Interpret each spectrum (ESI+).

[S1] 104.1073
- large (30-100%): 104.1073 [C5H14NO+ (precursor)], 58.0657 [C3H8N+ (C2H6O lost)]
- medium (10-30%): 60.0813 [C3H10N+ (C2H4O lost)]
- small (0-10%): 64.0163, 86.0604
Assignment: Tentatively Choline, C[N+](C)(C)CCO or a related isomer (C5H14NO, [M]+). Class: Organonitrogen compounds. tR 4.2 min.
Possible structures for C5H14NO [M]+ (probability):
- Choline, C[N+](C)(C)CCO 0.46
- other 0.54

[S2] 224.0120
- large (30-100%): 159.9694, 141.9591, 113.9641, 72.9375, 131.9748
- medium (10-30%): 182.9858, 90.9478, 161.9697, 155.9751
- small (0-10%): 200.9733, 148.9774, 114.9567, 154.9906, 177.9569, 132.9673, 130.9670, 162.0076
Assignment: Likely inorganic or metal-containing ion. tR 4.1 min.

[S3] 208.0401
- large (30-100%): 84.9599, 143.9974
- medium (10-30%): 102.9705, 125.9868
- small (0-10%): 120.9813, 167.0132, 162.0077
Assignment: Reads as calcium adduct ion (CaC7H10N3O2+). tR 4.3 min.

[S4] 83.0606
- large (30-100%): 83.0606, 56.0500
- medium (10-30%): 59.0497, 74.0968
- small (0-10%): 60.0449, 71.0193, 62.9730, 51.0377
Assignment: [M+H]+ of C4H6N2; best candidate, uncertain: Fomepizole, Cc1cn[nH]c1. tR 4.1 min.

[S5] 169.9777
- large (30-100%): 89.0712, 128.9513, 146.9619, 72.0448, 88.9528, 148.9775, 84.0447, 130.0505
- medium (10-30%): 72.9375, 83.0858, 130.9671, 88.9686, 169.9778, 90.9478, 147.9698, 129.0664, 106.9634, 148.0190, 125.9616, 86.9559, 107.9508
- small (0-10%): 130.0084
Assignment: Likely inorganic or metal-containing ion. This scan alone may not settle the call. tR 4.3 min.

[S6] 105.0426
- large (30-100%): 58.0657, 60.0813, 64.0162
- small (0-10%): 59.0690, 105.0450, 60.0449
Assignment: Ion formula C4H6N2Na+; adduct and structure open. This ion alone may not settle the call. tR 4.3 min.

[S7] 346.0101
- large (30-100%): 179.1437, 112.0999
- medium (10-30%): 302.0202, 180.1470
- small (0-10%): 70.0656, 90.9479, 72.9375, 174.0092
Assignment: Reads as iron adduct ion (FeC10H14N2O8+). tR 4.2 min.

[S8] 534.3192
- large (30-100%): 104.1072 [C5H14NO+]
- medium (10-30%): 475.2438 [C21H41NaO8P+ (C3H9N lost)], 146.9823 [C2H5NaO4P+], 86.0966 [C5H12N+]
- small (0-10%): 351.2510 [C19H36NaO4+ (C5H14NO4P lost)], 476.2473, 534.3193 [C24H50NNaO8P+ (precursor)], 105.1106, 184.0740
Assignment: Tentatively the lipid LPC 16:0;O (C24H50NO8P, [M+Na]+). tR 4.1 min.

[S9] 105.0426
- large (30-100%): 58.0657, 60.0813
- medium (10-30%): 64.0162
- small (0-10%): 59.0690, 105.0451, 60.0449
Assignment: Ion formula C4H6N2Na+; adduct and structure open. This ion alone may not settle the call. tR 4.0 min.

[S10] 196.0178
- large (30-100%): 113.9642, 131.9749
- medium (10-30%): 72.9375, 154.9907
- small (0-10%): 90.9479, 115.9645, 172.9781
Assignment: Likely inorganic or metal-containing ion. tR 4.0 min.

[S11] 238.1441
- large (30-100%): 178.1232 [C11H16NO+ (C2H4O2 lost)], 238.1442 [C13H20NO3+ (precursor)]
- medium (10-30%): 179.1266
- small (0-10%): 137.0968 [C9H13O+ (C4H7NO2 lost)]
Assignment: C13H20NO3+; most likely C13H19NO3 as [M+H]+. No structure assigned. tR 4.0 min.

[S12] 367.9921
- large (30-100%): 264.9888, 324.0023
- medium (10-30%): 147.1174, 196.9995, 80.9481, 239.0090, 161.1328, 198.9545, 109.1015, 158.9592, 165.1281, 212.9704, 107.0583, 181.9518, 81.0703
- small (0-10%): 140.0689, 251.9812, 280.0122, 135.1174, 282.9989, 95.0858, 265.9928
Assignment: Reads as iron adduct ion (FeC9H14NO11+). This scan alone may not settle the call. tR 4.0 min.

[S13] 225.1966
- large (30-100%): 225.1966 [C13H25N2O+ (precursor)], 100.1123 [C6H14N+ (C7H11NO lost)]
- medium (10-30%): 161.9698
- small (0-10%): 143.1185 [C7H15N2O+ (C6H10 lost)], 114.9567, 83.0858 [C6H11+ (C7H14N2O lost)], 61.0402, 132.9675, 115.9645, 84.9599, 162.0077, 116.9723, 101.1157, 184.9863, 113.9641, 140.9964, 143.9595
Assignment: Likely Dicyclohexylurea, O=C(NC1CCCCC1)NC1CCCCC1 (C13H24N2O, [M+H]+). Class: Organic carbonic acids and derivatives. tR 4.1 min.
Possible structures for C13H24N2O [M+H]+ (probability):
- Dicyclohexylurea, O=C(NC1CCCCC1)NC1CCCCC1 0.84
- other 0.16

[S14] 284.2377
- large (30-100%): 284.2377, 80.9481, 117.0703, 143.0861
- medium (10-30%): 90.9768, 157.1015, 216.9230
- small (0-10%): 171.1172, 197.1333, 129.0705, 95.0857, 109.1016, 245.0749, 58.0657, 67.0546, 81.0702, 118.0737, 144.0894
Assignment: Ion formula C20H30N+; adduct and structure open. This scan alone may not settle the call. tR 4.3 min.

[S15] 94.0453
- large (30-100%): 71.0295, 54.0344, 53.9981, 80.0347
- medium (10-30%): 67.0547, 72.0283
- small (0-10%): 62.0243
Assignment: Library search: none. No formula scored well. tR 4.0 min.

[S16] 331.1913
- large (30-100%): 165.1279 [C11H17O+ (C9H10O3 lost)], 203.1075 [C13H15O2+ (C7H12O2 lost)], 331.1909 [C20H27O4+ (precursor)]
- medium (10-30%): 165.0366, 109.1015 [C8H13+], 192.9955, 126.0227
- small (0-10%): 113.9642, 155.9750, 72.9375, 315.1957, 132.0119, 266.8737, 244.8890, 166.1312, 90.9479, 93.0701 [C7H9+], 212.1113, 291.0118, 313.1790 [C20H25O3+ (H2O lost)], 111.9849
Assignment: [M+H]+ of C20H26O4; best candidate, uncertain: 15-Hydroxy-7-oxodehydroabietic acid, CC(C)(O)c1ccc2c(c1)C(=O)CC1C(C)(C(=O)O)CCCC21C. tR 4.0 min.
Possible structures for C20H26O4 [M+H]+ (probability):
- 15-Hydroxy-7-oxodehydroabietic acid, CC(C)(O)c1ccc2c(c1)C(=O)CC1C(C)(C(=O)O)CCCC21C 0.62
- CC(C)c1cc2c(cc1O)C(=O)CC1C(C)(C(=O)O)CCCC21C 0.04
- other 0.34

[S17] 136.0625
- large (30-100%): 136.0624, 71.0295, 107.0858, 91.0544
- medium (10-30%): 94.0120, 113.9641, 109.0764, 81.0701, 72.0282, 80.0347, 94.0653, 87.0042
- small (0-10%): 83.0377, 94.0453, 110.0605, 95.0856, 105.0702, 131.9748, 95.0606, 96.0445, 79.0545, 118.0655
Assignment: Best ion formula, uncertain: C5H6N5+. Some main peaks are unassigned, so the spectrum may be mixed. tR 4.1 min.

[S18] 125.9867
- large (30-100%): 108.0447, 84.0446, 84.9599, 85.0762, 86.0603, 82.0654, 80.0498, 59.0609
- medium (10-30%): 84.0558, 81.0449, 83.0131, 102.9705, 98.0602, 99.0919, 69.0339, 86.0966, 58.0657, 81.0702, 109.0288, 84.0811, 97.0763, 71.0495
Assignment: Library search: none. No formula scored well. tR 4.1 min.

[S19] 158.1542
- large (30-100%): 158.1542 [C9H20NO+ (precursor)], 102.0916 [C5H12NO+ (C4H8 lost)]
- medium (10-30%): 141.0189, 57.0704 [C4H9+ (C5H11NO lost)]
- small (0-10%): 72.0811 [C4H10N+ (C5H10O lost)], 131.0821, 113.0237, 103.0949
Assignment: C9H20NO+; most likely C9H19NO as [M+H]+. No structure assigned. This scan alone may not settle the call. tR 3.9 min.

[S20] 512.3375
- large (30-100%): 184.0742 [C5H15NO4P+], 104.1073 [C5H14NO+]
- medium (10-30%): 86.0967 [C5H12N+], 512.3373 [C24H51NO8P+ (precursor)]
- small (0-10%): 60.0813 [C3H10N+], 125.0004 [C2H6O4P+], 185.0776, 105.1107, 494.3252 [C24H49NO7P+ (H2O lost)]
Assignment: Tentatively the lipid LPC 16:0;O (C24H50NO8P, [M+H]+). tR 4.2 min.

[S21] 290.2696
- large (30-100%): 290.2694 [C16H36NO3+ (precursor)], 242.2482 [C15H32NO+ (CH4O2 lost)], 274.1441
- medium (10-30%): 88.0759 [C4H10NO+], 246.1492
- small (0-10%): 192.1389, 204.1026, 122.0815 [C4H12NO3+ (C12H24 lost)], 74.0604 [C3H8NO+], 243.2519, 56.0500 [C3H6N+], 58.0657 [C3H8N+], 176.1074, 118.0866 [C5H12NO2+ (C11H24O lost)], 57.0704 [C4H9+], 71.0859 [C5H11+], 272.2592 [C16H34NO2+ (H2O lost)], 226.9234, 86.0602 [C4H8NO+], 101.0236
Assignment: Best ion formula, uncertain: C16H36NO3+. tR 4.3 min.
Possible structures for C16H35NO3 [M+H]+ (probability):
- N,N-bis(2-hydroxyethyl)dodecan-1-amine oxide, CCCCCCCCCCCC[N+]([O-])(CCO)CCO 0.48
- other 0.52

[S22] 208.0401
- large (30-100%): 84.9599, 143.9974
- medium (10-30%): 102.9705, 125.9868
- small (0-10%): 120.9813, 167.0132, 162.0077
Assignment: Reads as calcium adduct ion (CaC7H10N3O2+). tR 3.9 min.

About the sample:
Source: Mus musculus
MS platform: Q Exactive
Preparation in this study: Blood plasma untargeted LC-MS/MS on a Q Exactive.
Run details: time: 10 weeks; material: blood plasma
Title: 2017 Mouse intermittent hypoxia (IH) - Blood plasma
Repository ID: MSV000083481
